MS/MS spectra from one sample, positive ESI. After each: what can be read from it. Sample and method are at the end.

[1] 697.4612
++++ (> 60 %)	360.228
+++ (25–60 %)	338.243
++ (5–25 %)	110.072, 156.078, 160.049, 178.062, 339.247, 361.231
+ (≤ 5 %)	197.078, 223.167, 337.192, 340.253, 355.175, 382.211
Small ions: 156.078 C6H10N3O2+, 110.072 C5H8N3+. No formula scored well. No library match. Elutes at 5.4 min.

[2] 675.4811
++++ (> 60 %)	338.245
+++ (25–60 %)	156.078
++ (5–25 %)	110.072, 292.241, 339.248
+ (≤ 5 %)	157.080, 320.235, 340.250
Possibly a dimer of the ion at 338.245. Small ions: 156.078 C6H10N3O2+, 110.072 C5H8N3+. Commonly read as 110.072 (histidine immonium), though other structures fit. No formula scored well. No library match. Elutes at 5.4 min.

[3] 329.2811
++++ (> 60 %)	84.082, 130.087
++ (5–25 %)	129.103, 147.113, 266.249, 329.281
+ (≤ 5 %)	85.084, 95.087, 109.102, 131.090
Fragments: 266.249 C17H32NO+, 147.113 C6H15N2O2+, 130.087 C6H12NO2+, 129.103 C6H13N2O+, 84.082 C5H10N+. [M+H]+ of C18H36N2O3; a weak lead is Lauroyl Lysine, CCCCCCCCCCCC(=O)NCCCCC(N)C(=O)O or something close to it. Class: Carboxylic acids and derivatives. Confidence 0.64. Elutes at 5.6 min.
Possible structures for C18H36N2O3 [M+H]+ (probability): Lauroyl Lysine, CCCCCCCCCCCC(=O)NCCCCC(N)C(=O)O, p=0.64; Lys-C12:0, CCCCCCCCCCCC(=O)NC(CCCCN)C(=O)O, p=0.10; other, p=0.26

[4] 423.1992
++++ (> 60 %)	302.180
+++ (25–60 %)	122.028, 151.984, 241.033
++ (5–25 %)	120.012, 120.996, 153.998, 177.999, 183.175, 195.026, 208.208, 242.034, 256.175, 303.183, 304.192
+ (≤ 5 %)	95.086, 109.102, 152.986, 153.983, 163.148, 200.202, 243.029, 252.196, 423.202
Peaks explained: 302.180 C15H28NO3S+, 241.033 C6H13N2O4S2+, 151.984 C3H6NO2S2+, 122.028 C3H8NO2S+. [M+H]+ of C18H34N2O5S2; a weak lead is CCCCCCCCCCCC(=O)NC(CSSCC(N)C(=O)O)C(=O)O or something close to it. Class: Carboxylic acids and derivatives. Confidence 0.66. Elutes at 5.6 min.
Possible structures for C18H34N2O5S2 [M+H]+ (probability): CCCCCCCCCCCC(=O)NC(CSSCC(N)C(=O)O)C(=O)O, p=0.66; CCCCCCCCCCCC(=O)OC(=O)C(N)CSSCC(N)C(=O)O, p=0.07; other, p=0.27

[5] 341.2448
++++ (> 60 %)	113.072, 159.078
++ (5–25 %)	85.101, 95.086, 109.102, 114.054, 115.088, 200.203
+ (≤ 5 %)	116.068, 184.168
Likely formula C18H32N2O4 ([M+H]+, ion C18H33N2O4+). Class: Carboxylic acids and derivatives. A better scan would help confirm this. Confidence 0.80. Elutes at 6.0 min.

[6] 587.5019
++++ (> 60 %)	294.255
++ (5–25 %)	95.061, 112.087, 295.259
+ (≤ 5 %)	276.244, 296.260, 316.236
Possibly a dimer of the ion at 294.255. Small ions: 112.087 C5H10N3+, 95.061 C5H7N2+. No formula scored well. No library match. Elutes at 5.5 min.

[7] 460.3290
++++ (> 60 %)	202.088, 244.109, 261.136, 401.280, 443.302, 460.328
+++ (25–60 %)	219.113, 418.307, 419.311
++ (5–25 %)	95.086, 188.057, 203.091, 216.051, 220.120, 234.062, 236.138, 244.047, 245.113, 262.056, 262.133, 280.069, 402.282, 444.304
Losses from the precursor: NH3 to 443.302. Small ions: 95.086 C7H11+. No formula scored well. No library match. Elutes at 5.9 min.

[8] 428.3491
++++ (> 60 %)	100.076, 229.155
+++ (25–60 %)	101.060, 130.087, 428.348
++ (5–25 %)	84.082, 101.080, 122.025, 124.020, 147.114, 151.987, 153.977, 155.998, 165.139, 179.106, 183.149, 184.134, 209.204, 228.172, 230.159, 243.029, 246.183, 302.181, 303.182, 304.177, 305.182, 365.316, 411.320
Small ions: 165.139 C10H17N2+, 147.114 C6H15N2O2+, 100.076 C5H10NO+. No formula scored well. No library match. Elutes at 5.6 min.

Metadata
Mass spectrometer: maXis
Study design: Crude synthetic mixtures of N-acyl amides, made with fatty acids of different chain lengths and unsaturation, were analysed by LC-MS/MS. The spectra serve as reference standards for reverse metabolomics searches of public datasets. There is no biological comparison.
Method: LC-MS/MS positive mode, maXis Q-ToF
Material: synthetic N-acyl amide mixture from C12:0 fatty acid
Run type: standard
Dataset: Synthetic mixtures of acyl amides
